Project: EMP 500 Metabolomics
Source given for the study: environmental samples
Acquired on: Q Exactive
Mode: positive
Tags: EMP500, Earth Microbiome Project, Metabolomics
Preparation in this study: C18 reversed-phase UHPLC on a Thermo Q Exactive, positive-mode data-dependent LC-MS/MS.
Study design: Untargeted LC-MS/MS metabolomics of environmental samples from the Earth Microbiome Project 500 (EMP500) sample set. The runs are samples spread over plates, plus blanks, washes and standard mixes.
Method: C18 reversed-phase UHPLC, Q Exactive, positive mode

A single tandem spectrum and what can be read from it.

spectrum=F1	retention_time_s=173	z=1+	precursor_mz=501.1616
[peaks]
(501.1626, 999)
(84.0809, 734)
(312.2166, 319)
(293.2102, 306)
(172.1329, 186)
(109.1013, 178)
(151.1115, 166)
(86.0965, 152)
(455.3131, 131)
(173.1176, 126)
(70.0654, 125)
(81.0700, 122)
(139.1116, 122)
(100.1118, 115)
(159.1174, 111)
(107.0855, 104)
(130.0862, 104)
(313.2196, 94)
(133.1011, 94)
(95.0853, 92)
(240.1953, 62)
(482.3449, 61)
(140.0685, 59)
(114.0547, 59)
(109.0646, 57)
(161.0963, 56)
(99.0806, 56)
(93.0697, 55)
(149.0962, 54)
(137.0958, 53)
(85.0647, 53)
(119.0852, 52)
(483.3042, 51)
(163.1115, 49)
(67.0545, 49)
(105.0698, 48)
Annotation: By mass alone: 173.1176 C9H17O3+, 159.1174 C12H15+, 133.1011 C10H13+, 119.0852 C9H11+, 114.0547 C5H8NO2+, 109.1013 C8H13+, 107.0855 C8H11+, 105.0698 C8H9+, 100.1118 C6H14N+, 99.0806 C6H11O+, 95.0853 C7H11+, 93.0697 C7H9+, 86.0965 C5H12N+, 84.0809 C5H10N+, 81.0700 C6H9+, 70.0654 C4H8N+, 67.0545 C5H7+.
